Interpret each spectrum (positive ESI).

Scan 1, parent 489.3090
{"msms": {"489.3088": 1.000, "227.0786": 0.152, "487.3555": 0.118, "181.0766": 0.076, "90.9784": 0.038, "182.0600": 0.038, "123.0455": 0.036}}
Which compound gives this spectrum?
The ion is C29H42N2NaO3+. This ion alone may not settle the call. It comes off at 505 s.

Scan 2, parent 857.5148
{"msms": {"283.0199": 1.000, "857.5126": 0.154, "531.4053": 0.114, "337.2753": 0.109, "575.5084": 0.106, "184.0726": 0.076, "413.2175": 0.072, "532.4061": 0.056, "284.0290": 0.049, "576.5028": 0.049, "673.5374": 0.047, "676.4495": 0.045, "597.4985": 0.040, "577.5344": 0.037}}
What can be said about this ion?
Probably PI 34:2, C43H79O13P, as [M+Na]+. It comes off at 491 s.
Assigned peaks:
- 857.5126 precursor
- 597.4985 C34H71NaO4P+
- 531.4053 C33H55O5+
- 413.2175 C21H33O8+
- 337.2753 C21H37O3+
- 283.0199 C6H13NaO9P+

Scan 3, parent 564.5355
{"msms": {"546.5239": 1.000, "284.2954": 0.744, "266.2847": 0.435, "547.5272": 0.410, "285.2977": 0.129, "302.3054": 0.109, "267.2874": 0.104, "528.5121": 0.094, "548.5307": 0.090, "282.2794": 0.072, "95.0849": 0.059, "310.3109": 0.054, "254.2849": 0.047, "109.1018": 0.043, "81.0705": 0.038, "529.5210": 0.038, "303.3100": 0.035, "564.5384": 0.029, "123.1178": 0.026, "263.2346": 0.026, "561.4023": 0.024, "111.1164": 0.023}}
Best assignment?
The ion is C36H70NO3+. It comes off at 677 s.

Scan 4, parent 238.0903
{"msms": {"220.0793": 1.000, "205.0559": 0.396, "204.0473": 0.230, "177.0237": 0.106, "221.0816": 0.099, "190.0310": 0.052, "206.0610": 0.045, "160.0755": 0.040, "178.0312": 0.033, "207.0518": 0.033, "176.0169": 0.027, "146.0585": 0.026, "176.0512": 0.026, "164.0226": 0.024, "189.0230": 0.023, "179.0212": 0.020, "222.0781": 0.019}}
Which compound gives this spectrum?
Ion formula probably C12H16NO2S+. It comes off at 311 s.
Assigned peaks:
- 220.0793 C12H14NOS+
- 205.0559 C11H11NOS+•
- 204.0473 C11H10NOS+
- 160.0755 C10H10NO+

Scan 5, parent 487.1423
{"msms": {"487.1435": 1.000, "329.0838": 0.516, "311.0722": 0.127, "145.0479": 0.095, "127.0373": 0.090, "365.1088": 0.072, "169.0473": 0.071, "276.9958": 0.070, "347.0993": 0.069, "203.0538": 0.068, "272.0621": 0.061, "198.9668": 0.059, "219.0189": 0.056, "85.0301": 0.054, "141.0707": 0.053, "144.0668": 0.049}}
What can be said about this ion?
Ion formula probably C19H28NaO13+. It comes off at 34 s.

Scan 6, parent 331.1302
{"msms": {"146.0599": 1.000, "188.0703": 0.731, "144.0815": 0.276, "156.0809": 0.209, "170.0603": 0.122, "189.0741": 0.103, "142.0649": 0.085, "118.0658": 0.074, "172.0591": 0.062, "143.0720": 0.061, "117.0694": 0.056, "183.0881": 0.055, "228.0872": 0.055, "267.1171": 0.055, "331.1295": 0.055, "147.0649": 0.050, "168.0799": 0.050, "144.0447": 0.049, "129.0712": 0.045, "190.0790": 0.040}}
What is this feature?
Fragments with one fitting formula: 156.0809 C11H10N+, 144.0815 C10H10N+, 118.0658 C8H8N+. It comes off at 245 s.

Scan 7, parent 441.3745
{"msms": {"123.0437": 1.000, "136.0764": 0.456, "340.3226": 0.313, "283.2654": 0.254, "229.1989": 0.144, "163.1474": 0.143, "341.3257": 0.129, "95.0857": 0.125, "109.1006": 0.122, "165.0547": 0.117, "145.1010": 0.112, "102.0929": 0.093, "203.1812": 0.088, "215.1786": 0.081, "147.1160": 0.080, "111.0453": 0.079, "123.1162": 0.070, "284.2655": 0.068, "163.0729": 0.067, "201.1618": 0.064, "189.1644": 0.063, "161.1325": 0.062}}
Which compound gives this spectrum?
Fragments with one fitting formula: 161.1325 C12H17+, 136.0764 C8H10NO+, 95.0857 C7H11+. It comes off at 473 s.

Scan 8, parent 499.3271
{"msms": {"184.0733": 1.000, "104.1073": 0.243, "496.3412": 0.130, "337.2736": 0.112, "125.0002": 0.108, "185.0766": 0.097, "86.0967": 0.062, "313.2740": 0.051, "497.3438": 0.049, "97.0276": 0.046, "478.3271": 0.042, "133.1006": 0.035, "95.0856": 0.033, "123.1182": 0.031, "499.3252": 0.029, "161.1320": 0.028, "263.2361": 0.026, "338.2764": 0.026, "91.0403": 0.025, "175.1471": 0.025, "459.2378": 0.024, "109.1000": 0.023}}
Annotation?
Neutral losses: C6H10O5 to 337.2736. Fragments with one fitting formula: 104.1073 C5H14NO+, 86.0967 C5H12N+. It comes off at 430 s.

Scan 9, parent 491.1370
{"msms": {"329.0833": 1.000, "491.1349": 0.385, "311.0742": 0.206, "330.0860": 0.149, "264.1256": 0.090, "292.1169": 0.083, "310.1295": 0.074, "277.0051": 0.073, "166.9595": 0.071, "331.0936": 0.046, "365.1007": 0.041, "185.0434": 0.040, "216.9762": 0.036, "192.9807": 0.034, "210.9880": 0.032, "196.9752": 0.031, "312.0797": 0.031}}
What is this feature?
The ion is C18H28NaO14+. This scan alone may not settle the call. It comes off at 38 s.

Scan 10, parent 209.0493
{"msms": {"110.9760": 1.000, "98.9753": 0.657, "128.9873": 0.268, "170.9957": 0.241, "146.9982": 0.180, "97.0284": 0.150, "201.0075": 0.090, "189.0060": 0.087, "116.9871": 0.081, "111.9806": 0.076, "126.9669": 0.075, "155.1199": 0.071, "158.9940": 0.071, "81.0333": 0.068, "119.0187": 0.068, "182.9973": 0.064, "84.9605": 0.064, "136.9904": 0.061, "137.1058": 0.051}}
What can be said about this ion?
Probably not a sample metabolite as such: calcium adduct ion, CaC6H16NO2Cl+. It comes off at 27 s.

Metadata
Source given for the study: food metagenome
Mass spectrometer: maXis
Preparation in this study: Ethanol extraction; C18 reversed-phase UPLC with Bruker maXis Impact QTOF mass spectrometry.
Method: C18 RP-UPLC, Bruker maXis Impact QTOF
Material: food
Extract: ethanol
Title: ONR - Human Diet - QTOF
